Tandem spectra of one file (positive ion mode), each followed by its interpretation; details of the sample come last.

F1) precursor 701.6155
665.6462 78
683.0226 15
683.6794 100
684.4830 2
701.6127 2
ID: Best ion formula, uncertain: C44H81N2O4+. A better scan would help confirm this. Some main peaks are unassigned, so the spectrum may be mixed. tR 33.0 min.

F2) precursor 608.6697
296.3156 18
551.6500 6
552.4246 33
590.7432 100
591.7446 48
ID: Likely inorganic or metal-containing ion. tR 32.9 min.

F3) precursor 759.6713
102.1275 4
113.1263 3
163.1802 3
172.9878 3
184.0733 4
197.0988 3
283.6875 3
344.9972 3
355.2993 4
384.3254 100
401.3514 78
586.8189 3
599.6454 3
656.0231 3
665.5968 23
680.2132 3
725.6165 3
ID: Candidate ion formulas, none certain: C44H92N2O5P+ (67% of fragment height). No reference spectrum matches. tR 32.7 min.

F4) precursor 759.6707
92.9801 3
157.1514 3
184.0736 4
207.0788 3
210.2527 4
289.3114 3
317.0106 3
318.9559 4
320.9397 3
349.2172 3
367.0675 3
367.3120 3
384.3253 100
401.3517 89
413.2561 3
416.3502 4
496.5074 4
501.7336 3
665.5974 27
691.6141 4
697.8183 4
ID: Candidate ion formulas, none certain: C44H92N2O5P+ (74% of fragment height). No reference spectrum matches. tR 32.9 min.

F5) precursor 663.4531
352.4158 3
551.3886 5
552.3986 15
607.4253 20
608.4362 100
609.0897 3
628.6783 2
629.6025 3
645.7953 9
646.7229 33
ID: [M+H]+ of C42H63O4P, probably Tris(2,4-di-tert-butylphenyl)phosphate, CC(C)(C)c1ccc(OP(=O)(Oc2ccc(C(C)(C)C)cc2C(C)(C)C)Oc2ccc(C(C)(C)C)cc2C(C)(C)C)c(C(C)(C)C)c1. A better scan would help confirm this. tR 32.7 min.
Chance of each structure for C42H63O4P [M+H]+: Tris(2,4-di-tert-butylphenyl)phosphate, CC(C)(C)c1ccc(OP(=O)(Oc2ccc(C(C)(C)C)cc2C(C)(C)C)Oc2ccc(C(C)(C)C)cc2C(C)(C)C)c(C(C)(C)C)c1, p=77%; something else, p=23%
Assigned peaks: 607.4253 = C39H60O3P+ (loss of C3H4O); 608.4362 = C39H61O3P+•

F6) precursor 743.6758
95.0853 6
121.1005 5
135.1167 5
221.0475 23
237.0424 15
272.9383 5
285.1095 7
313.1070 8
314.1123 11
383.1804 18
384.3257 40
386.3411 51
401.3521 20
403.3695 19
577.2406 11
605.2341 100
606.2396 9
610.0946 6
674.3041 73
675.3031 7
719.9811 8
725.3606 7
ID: Fragments with one fitting formula: 135.1167 C10H15+, 121.1005 C9H13+, 95.0853 C7H11+. Formula: undetermined. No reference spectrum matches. tR 33.0 min.

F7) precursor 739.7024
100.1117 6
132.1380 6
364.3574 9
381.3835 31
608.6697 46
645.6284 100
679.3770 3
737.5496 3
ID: Fragments with one fitting formula: 132.1380 C7H18NO+, 100.1117 C6H14N+. Candidate ion formulas, none certain: C49H91N2O2+ (83% of fragment height). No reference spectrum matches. tR 32.8 min.

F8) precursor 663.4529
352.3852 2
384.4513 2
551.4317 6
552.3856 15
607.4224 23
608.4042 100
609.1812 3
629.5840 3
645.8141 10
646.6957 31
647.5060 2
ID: Composition C42H64O4P+; not identified further. A better scan would help confirm this. tR 33.0 min.

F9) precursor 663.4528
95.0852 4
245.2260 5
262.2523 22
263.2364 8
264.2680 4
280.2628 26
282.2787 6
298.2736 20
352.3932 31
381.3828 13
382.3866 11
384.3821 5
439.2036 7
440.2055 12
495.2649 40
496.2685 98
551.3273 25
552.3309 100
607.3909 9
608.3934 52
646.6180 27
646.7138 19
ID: Composition C42H64O4P+; not identified further. Some main peaks are unassigned, so the spectrum may be mixed. tR 32.8 min.

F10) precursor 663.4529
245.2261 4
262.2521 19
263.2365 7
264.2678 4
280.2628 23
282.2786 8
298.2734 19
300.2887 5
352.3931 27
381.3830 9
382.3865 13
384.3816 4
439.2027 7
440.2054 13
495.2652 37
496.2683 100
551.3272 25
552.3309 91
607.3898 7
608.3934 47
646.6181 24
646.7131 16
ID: Composition C42H64O4P+; not identified further. Some main peaks are unassigned, so the spectrum may be mixed. tR 33.0 min.

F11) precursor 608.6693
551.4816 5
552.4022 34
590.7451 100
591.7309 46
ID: Likely inorganic or metal-containing ion. A better scan would help confirm this. tR 33.1 min.

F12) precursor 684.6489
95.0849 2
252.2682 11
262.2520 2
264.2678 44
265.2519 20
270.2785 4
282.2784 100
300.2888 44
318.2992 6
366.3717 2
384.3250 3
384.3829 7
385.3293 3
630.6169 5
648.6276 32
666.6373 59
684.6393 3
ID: Tentatively the lipid Cer 42:0;O4 (C42H85NO5, [M+H]+). tR 33.0 min.
Assigned peaks: 252.2682 = C17H34N+; 264.2678 = C18H34N+; 265.2519 = C18H33O+; 270.2785 = C17H36NO+; 282.2784 = C18H36NO+; 300.2888 = C18H38NO2+; 318.2992 = C18H40NO3+; 384.3829 = C24H50NO2+; 630.6169 = C42H80NO2+ (loss of 3 H2O); 648.6276 = C42H82NO3+ (loss of 2 H2O); 666.6373 = C42H84NO4+ (loss of H2O)

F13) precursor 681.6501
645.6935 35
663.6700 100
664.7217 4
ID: Likely inorganic or metal-containing ion. tR 32.7 min.

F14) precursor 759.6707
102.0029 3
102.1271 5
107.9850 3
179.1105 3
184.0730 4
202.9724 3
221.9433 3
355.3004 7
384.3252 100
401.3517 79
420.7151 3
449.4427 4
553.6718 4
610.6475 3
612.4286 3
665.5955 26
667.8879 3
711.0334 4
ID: Candidate ion formulas, none certain: C44H92N2O5P+ (65% of fragment height). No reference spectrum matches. tR 33.1 min.

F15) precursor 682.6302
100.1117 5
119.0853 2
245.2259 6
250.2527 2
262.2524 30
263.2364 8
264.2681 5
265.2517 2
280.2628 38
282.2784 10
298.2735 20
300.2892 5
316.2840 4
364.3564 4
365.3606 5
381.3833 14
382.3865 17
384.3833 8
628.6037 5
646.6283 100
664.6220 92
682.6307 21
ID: Best ion formula, uncertain: C42H84NO5+. Class: Sphingolipids. tR 32.7 min.
Assigned peaks: 100.1117 = C6H14N+; 245.2259 = C18H29+; 262.2524 = C18H32N+; 263.2364 = C18H31O+; 264.2681 = C18H34N+; 280.2628 = C18H34NO+; 282.2784 = C18H36NO+; 298.2735 = C18H36NO2+; 300.2892 = C18H38NO2+; 316.2840 = C18H38NO3+; 384.3833 = C24H50NO2+; 628.6037 = C42H78NO2+ (loss of 3 H2O); 664.6220 = C42H82NO4+ (loss of H2O); 682.6307 = C42H84NO5+ precursor

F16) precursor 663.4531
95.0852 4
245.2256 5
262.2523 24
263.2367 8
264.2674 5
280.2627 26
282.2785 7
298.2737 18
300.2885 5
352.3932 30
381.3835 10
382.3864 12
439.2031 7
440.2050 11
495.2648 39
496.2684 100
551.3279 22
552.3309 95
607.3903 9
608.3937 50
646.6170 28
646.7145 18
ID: Composition C42H64O4P+; not identified further. Some main peaks are unassigned, so the spectrum may be mixed. tR 32.7 min.

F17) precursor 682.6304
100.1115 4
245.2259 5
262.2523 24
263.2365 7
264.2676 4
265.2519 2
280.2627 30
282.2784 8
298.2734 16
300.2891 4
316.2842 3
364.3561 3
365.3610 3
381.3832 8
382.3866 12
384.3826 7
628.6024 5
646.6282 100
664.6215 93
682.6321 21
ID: Best ion formula, uncertain: C42H84NO5+. tR 32.9 min.
Assigned peaks: 245.2259 = C18H29+; 262.2523 = C18H32N+; 263.2365 = C18H31O+; 264.2676 = C18H34N+; 280.2627 = C18H34NO+; 282.2784 = C18H36NO+; 298.2734 = C18H36NO2+; 300.2891 = C18H38NO2+; 384.3826 = C24H50NO2+; 628.6024 = C42H78NO2+ (loss of 3 H2O); 664.6215 = C42H82NO4+ (loss of H2O); 682.6321 = C42H84NO5+ precursor

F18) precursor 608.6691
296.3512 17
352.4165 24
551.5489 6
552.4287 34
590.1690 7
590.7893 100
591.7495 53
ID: Likely inorganic or metal-containing ion. A better scan would help confirm this. tR 32.7 min.

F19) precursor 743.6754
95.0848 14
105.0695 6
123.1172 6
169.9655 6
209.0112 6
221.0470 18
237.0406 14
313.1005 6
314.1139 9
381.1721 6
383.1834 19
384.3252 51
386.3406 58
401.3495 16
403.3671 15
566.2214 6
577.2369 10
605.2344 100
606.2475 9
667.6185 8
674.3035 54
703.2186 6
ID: Best ion formula, uncertain: C49H88N2NaO+. A better scan would help confirm this. tR 32.6 min.

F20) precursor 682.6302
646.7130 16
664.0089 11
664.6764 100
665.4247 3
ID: Best ion formula, uncertain: C42H84NO5+. Some main peaks are unassigned, so the spectrum may be mixed. tR 32.7 min.

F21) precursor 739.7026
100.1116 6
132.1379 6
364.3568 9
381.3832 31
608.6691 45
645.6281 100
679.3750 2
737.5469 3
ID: Fragments with one fitting formula: 132.1379 C7H18NO+, 100.1116 C6H14N+. Candidate ion formulas, none certain: C49H91N2O2+ (83% of fragment height). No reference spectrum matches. tR 32.7 min.

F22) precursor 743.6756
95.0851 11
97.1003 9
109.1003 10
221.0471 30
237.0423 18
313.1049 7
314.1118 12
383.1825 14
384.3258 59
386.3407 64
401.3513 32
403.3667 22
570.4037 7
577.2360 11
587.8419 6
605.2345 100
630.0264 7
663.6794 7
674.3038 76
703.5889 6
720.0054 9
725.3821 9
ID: Fragments with one fitting formula: 109.1003 C8H13+, 97.1003 C7H13+, 95.0851 C7H11+. Formula: undetermined. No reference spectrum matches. tR 32.8 min.

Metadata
Source given for the study: soil microbial community
Mass spectrometer: LTQ Orbitrap Velos Pro
Preparation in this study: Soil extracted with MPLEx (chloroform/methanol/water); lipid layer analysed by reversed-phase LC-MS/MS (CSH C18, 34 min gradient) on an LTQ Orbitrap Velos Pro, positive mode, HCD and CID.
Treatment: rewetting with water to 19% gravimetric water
Material: arid grassland soil
Time: 30 min after wet-up
Method: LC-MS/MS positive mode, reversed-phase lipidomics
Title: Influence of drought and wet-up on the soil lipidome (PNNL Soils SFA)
